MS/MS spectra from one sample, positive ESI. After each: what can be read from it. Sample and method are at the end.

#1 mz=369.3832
324.326 75 C21H42NO+ loss of C2H7N
369.385 100 C23H49N2O+ precursor
Annotation: Likely formula C23H48N2O ([M+H]+, ion C23H49N2O+). Elutes at 3.1 min.
Ranked candidates for C23H48N2O [M+H]+: Stearamidopropyl dimethylamine, CCCCCCCCCCCCCCCCCC(=O)NCCCN(C)C (0.39) | N-[3-(dimethylamino)propyl]-16-methylheptadecanamide, CC(C)CCCCCCCCCCCCCCC(=O)NCCCN(C)C (0.24) | N-[1-(dimethylamino)propan-2-yl]octadecanamide, CCCCCCCCCCCCCCCCCC(=O)NC(C)CN(C)C (0.07) | something else (0.30)

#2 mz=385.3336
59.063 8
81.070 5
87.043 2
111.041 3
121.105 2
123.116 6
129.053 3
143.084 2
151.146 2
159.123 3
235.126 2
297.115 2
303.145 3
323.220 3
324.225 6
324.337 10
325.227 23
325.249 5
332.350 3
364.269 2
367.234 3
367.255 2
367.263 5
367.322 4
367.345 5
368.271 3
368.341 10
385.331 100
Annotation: Tentative composition C23H45O4+. A better scan would help confirm this. Elutes at 3.1 min.

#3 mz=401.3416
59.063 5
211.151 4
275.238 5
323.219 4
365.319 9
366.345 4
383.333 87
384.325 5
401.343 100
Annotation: Composition C27H45O2+; not identified further. A better scan would help confirm this. Elutes at 3.2 min.

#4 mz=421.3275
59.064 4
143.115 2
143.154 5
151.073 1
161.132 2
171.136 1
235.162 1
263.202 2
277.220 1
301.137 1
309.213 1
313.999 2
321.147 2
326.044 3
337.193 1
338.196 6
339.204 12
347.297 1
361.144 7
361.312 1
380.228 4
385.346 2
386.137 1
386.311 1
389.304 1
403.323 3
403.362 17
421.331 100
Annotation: By mass alone: 161.132 C12H17+, 143.154 C8H19N2+. Elutes at 3.2 min.

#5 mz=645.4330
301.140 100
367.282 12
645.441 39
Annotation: Tentative formulas, best first: C33H61N2O10+ (score 0.10, explains 92%). Elutes at 3.2 min.

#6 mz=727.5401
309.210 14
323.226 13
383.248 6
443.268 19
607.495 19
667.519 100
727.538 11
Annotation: Precursor loses C2H4O2 to 667.519. Tentative formulas, best first: C38H81O8P2+ (score 0.28, explains 100%); C40H76N2O7P+ (score 0.21, explains 100%). Elutes at 3.2 min.

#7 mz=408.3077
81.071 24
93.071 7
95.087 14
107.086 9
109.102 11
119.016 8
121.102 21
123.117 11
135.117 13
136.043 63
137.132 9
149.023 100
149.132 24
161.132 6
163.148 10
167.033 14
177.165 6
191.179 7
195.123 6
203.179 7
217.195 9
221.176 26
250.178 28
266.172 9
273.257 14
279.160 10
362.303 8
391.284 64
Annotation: By mass alone: 163.148 C12H19+, 161.132 C12H17+, 149.132 C11H17+, 137.132 C10H17+, 135.117 C10H15+, 123.117 C9H15+, 121.102 C9H13+, 109.102 C8H13+, 107.086 C8H11+. Elutes at 3.3 min.

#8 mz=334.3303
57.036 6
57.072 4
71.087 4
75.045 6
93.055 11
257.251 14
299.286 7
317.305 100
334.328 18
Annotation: By mass alone: 93.055 C3H9O3+, 75.045 C3H7O2+. Elutes at 3.3 min.

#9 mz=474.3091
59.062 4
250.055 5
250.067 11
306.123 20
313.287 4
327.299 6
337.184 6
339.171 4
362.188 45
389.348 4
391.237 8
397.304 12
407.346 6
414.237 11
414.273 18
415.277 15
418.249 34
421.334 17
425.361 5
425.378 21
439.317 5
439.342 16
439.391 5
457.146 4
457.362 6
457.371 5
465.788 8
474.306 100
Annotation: Not annotated. Elutes at 3.3 min.

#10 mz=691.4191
301.141 28 C16H22NaO4+
413.266 100
691.420 45 C40H60NaO8+ precursor
Annotation: Tentative composition C40H60NaO8+. Elutes at 3.3 min.

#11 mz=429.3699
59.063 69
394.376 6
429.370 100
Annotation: Tentative composition C24H49N2O4+. This ion alone may not settle the call. Elutes at 3.4 min.

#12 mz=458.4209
88.113 100 C5H14N+
398.289 8
399.251 4
441.364 8
441.396 6
458.422 95 C27H56NO4+ precursor
Annotation: Tentative composition C27H56NO4+. A better scan would help confirm this. Elutes at 3.4 min.

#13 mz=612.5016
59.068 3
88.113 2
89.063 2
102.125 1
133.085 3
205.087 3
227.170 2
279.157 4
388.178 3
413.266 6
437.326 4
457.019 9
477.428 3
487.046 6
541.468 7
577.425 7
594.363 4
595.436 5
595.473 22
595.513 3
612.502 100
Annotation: Precursor loses NH3 to 595.473. By mass alone: 88.113 C5H14N+. Elutes at 3.4 min.

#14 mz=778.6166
129.054 8 C6H9O3+
147.065 5 C6H11O4+
149.023 7 C8H5O3+
184.075 6 C12H10NO+
241.174 5
259.190 11 C14H27O4+
279.158 5 C16H23O4+
371.315 100 C22H43O4+
388.342 28 C22H46NO4+
391.282 40 C24H39O4+
408.295 36 C20H42NO7+
760.494 8
Annotation: Tentative composition C46H84NO8+. This ion alone may not settle the call. Elutes at 3.4 min.

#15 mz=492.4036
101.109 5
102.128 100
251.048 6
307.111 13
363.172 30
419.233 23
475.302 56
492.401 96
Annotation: Tentative composition C28H55NNaO4+. This ion alone may not settle the call. Elutes at 3.4 min.

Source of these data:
Source: Mus musculus
Genotype: wild type
Material: macrophages
Method: QTOF positive mode
Data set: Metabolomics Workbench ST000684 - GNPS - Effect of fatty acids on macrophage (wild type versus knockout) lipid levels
